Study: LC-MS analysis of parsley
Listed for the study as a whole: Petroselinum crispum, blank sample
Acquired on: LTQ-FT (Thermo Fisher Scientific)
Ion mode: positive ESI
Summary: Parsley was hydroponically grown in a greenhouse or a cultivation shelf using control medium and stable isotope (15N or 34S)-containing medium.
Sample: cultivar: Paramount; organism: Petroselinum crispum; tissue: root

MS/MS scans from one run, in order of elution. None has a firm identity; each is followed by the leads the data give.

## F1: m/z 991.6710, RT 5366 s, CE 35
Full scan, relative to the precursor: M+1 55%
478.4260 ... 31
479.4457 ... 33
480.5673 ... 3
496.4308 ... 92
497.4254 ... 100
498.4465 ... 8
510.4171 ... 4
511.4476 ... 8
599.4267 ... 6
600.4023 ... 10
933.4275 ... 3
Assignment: Tentatively the lipid LPC 16:0 (C24H50NO7P, [2M+H]+). Another ion of the same compound would help confirm this. Estimated probability 0.65.
Peaks:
  m/z 478.4260 C30H56NO3+
  m/z 479.4457 C31H59O3+
  m/z 510.4171 C30H56NO5+
  m/z 511.4476 C30H59N2O4+
  m/z 599.4267 C30H64O9P+

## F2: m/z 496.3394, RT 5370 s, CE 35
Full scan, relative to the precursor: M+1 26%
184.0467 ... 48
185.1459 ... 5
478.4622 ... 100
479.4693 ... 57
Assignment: Tentative composition C24H51NO7P+. Much of the strong signal is not assigned to this ion.

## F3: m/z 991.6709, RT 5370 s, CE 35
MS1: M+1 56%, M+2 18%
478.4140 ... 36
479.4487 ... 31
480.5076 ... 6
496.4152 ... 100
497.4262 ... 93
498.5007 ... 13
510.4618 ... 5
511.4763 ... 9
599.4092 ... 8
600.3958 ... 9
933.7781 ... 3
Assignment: Tentatively the lipid LPC 16:0 (C24H50NO7P, [2M+H]+). Another ion of the same compound would help confirm this. Estimated probability 0.65.
Peaks:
  m/z 496.4152 C33H54NO2+
  m/z 599.4092 C28H59N2O11+

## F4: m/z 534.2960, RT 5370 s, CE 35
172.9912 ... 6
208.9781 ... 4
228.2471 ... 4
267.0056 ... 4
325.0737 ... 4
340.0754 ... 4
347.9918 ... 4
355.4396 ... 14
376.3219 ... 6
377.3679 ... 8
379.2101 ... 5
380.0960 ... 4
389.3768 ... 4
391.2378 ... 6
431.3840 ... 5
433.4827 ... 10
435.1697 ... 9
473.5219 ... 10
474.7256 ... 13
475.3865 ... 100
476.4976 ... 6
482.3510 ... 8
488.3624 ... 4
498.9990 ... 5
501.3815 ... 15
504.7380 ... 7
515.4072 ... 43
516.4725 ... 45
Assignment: Tentative composition C24H50KNO7P+. Another ion of the same compound would help confirm this. Much of the strong signal is not assigned to this ion.

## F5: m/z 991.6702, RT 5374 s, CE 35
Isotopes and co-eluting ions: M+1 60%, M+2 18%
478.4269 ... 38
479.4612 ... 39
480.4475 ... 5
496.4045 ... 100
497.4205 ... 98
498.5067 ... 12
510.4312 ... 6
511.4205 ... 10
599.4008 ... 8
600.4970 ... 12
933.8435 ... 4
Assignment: Tentatively the lipid LPC 16:0 (C24H50NO7P, [2M+H]+). Another ion of the same compound would help confirm this. Estimated probability 0.60.
Peaks:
  m/z 478.4269 C30H56NO3+
  m/z 497.4205 C30H57O5+
  m/z 510.4312 C34H56NO2+

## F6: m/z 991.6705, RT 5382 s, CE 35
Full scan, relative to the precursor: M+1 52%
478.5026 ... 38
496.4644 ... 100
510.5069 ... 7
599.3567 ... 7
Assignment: Tentative composition C48H101N2O14P2+. Another ion of the same compound would help confirm this. Estimated probability 0.62.

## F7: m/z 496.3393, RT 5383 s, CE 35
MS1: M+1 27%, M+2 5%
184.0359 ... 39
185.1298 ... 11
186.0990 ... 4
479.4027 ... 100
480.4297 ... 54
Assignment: Tentative composition C24H51NO7P+. This scan alone may not settle the call. Much of the strong signal is not assigned to this ion.

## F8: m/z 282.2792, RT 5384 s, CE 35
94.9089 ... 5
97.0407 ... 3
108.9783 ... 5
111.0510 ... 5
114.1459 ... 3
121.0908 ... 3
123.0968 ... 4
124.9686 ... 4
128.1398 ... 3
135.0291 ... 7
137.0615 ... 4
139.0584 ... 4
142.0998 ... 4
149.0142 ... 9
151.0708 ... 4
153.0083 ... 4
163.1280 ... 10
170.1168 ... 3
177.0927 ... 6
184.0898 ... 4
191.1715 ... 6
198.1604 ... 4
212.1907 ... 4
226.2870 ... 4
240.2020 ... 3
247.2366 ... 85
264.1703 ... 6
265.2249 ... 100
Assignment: Tentative composition C18H36NO+. Much of the strong signal is not assigned to this ion.

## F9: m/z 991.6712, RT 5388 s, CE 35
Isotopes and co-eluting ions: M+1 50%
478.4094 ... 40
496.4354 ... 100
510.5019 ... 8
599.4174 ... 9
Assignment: Tentatively the lipid LPC 16:0 (C24H50NO7P, [2M+H]+). Another ion of the same compound would help confirm this. Estimated probability 0.55.
Peaks:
  m/z 478.4094 C26H56NO6+
  m/z 496.4354 C30H58NO4+
  m/z 510.5019 C36H64N+
  m/z 599.4174 C30H65O7P2+

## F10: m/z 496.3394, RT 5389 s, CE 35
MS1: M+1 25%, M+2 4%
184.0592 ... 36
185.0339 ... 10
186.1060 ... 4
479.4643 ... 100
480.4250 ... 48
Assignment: Tentative composition C24H51NO7P+. This scan alone may not settle the call. Much of the strong signal is not assigned to this ion.

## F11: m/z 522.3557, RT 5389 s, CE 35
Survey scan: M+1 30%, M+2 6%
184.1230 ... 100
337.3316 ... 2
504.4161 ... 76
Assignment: Tentative composition C26H53NO7P+. This scan alone may not settle the call.

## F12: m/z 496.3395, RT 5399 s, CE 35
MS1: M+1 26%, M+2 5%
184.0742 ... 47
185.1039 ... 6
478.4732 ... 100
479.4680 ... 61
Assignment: Tentative composition C24H51NO7P+. Much of the strong signal is not assigned to this ion.

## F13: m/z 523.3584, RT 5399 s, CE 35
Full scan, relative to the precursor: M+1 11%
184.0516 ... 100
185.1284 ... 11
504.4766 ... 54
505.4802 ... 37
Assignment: Tentative composition C26H53NO7P+. The selected precursor is its M+1 isotope peak.

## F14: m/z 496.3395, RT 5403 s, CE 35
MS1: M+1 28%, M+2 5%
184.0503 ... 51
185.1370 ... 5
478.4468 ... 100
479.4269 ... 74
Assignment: Tentative composition C24H51NO7P+. This scan alone may not settle the call. Much of the strong signal is not assigned to this ion.

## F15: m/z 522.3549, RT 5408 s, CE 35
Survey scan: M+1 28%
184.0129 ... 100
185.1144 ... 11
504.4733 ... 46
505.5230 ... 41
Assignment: Tentative composition C26H53NO7P+. Class: Glycerophospholipids. This scan alone may not settle the call. Estimated probability 0.83.

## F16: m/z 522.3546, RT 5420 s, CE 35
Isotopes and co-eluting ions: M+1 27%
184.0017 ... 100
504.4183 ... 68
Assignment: Tentative composition C26H53NO7P+. This scan alone may not settle the call.

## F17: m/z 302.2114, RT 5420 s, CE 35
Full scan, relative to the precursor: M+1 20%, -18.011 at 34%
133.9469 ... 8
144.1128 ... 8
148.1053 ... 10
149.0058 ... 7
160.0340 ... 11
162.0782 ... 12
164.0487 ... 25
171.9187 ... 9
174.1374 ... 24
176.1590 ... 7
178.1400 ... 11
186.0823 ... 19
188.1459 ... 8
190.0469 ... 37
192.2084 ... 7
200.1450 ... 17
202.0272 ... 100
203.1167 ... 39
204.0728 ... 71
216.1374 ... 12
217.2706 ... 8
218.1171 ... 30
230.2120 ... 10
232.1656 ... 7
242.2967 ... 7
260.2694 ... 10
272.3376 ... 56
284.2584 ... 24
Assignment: Tentative composition C19H28NO2+. Much of the strong signal is not assigned to this ion.

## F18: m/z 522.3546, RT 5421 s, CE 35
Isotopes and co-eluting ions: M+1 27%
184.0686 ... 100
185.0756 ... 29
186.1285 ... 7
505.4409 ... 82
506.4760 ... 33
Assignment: Tentative composition C26H53NO7P+. This scan alone may not settle the call. Much of the strong signal is not assigned to this ion.

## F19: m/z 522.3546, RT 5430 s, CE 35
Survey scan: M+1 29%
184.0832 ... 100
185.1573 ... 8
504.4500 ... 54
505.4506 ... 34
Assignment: Tentative composition C26H53NO7P+. This scan alone may not settle the call.
